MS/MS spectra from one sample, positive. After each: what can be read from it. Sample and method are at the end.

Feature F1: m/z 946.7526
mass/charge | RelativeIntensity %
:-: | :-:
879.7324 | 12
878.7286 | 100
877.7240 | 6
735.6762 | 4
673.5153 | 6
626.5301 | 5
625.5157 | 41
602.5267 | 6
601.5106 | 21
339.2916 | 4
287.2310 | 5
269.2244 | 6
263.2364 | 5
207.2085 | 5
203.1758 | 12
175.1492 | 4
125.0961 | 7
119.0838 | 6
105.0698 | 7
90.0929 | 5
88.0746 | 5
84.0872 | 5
Fragments with one fitting formula: 125.0961 C8H13O+, 105.0698 C8H9+.

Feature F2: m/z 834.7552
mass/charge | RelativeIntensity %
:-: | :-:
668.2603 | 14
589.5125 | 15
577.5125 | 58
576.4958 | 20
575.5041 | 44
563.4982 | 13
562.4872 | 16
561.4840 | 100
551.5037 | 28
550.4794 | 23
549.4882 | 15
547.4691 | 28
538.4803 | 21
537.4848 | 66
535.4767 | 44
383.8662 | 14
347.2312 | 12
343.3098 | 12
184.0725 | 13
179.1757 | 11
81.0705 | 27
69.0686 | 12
The ion is C52H100NO6+.

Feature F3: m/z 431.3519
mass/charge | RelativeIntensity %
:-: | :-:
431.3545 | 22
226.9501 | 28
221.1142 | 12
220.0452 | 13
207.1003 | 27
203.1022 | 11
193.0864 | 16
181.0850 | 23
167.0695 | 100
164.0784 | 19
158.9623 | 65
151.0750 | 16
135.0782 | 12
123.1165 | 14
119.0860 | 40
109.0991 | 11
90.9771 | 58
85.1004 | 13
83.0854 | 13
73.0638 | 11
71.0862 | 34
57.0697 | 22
Tentative composition C28H47O3+. The call may need more than this one scan.
Peak assignments: 57.0697 = C4H9+; 71.0862 = C5H11+; 73.0638 = C4H9O+; 83.0854 = C6H11+; 85.1004 = C6H13+; 119.0860 = C9H11+; 123.1165 = C9H15+; 151.0750 = C9H11O2+; 167.0695 = C9H11O3+; 181.0850 = C10H13O3+; 193.0864 = C11H13O3+; 207.1003 = C12H15O3+; 431.3545 = C28H47O3+ (precursor)

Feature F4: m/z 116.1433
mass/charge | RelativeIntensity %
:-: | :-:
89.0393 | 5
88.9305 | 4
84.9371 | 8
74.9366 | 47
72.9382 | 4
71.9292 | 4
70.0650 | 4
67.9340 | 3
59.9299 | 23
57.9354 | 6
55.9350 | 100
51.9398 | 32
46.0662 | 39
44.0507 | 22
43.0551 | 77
Tentative composition C7H18N+. The call may need more than this one scan. Much of the strong signal is not assigned to this ion.

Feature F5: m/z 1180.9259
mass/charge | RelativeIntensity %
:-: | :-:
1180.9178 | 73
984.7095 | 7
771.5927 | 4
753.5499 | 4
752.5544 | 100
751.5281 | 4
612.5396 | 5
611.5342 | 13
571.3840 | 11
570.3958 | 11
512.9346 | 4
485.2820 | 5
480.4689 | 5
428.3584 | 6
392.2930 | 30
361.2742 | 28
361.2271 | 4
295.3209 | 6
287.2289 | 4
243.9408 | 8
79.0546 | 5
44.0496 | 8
Fragments with one fitting formula: 79.0546 C6H7+, 44.0496 C2H6N+.

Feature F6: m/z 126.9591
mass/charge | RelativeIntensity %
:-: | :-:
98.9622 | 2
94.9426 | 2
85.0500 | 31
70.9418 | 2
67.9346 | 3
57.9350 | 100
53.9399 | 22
Likely inorganic or metal-containing ion.

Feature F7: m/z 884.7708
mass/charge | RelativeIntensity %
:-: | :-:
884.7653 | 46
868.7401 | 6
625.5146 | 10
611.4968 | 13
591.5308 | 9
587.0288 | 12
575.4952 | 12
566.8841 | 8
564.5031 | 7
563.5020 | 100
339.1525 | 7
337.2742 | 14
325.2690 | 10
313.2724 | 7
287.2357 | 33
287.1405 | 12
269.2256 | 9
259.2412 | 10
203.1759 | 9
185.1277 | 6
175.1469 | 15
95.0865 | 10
Ion C56H102NO6+, likely [M+NH4]+ of C56H98O6; structure open.
Peak assignments: 175.1469 = C13H19+; 259.2412 = C19H31+; 269.2256 = C20H29+; 287.2357 = C20H31O+; 313.2724 = C19H37O3+; 337.2742 = C21H37O3+; 563.5020 = C36H67O4+; 868.7401 = C55H98NO6+ (loss of CH4); 884.7653 = C56H102NO6+ (precursor)

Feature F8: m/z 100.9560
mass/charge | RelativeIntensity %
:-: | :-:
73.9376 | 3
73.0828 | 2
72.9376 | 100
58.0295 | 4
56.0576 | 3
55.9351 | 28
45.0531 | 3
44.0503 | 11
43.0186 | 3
Likely inorganic or metal-containing ion.

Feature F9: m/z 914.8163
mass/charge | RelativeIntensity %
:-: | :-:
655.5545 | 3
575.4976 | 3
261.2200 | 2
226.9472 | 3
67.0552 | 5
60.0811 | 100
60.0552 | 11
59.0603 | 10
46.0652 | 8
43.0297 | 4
Fragments with one fitting formula: 60.0811 C3H10N+, 59.0603 C2H7N2+, 46.0652 C2H8N+.

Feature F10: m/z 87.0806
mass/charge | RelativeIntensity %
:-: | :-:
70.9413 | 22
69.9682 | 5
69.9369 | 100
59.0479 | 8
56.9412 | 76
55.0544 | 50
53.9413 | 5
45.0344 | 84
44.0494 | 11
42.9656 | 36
Ion C5H11O+, likely [M+H]+ of C5H10O; structure open. Much of the strong signal is not assigned to this ion.

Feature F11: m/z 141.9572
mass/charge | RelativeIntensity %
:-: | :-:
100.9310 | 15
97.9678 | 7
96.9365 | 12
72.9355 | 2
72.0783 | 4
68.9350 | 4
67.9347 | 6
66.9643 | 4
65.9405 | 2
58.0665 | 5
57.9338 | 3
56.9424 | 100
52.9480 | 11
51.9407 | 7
Likely inorganic or metal-containing ion.

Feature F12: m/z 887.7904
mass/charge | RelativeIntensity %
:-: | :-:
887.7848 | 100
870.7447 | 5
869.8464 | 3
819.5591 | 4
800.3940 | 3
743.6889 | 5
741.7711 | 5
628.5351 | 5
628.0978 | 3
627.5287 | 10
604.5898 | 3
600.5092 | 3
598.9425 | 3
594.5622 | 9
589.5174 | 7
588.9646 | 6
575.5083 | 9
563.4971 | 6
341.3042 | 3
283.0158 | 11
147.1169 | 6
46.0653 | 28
Fragments with one fitting formula: 147.1169 C11H15+, 46.0653 C2H8N+.

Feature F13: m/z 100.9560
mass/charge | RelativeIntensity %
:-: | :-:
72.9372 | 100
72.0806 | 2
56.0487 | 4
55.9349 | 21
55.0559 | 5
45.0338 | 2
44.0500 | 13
Likely inorganic or metal-containing ion.

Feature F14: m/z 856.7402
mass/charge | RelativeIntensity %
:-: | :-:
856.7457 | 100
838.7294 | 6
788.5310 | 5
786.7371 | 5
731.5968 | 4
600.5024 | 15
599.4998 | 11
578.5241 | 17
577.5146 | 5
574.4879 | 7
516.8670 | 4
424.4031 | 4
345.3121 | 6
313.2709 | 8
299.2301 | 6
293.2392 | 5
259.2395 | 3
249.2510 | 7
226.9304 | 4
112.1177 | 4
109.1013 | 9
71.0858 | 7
Mass differences fit H2O to 838.7294. Fragments with one fitting formula: 109.1013 C8H13+, 71.0858 C5H11+.

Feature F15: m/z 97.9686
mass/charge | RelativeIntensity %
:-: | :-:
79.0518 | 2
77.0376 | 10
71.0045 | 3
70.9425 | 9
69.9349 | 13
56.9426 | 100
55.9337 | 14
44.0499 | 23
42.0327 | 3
Likely inorganic or metal-containing ion.

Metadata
Sample origin: Homo sapiens
Instrument: 6545 Q-TOF LC/MS
Title: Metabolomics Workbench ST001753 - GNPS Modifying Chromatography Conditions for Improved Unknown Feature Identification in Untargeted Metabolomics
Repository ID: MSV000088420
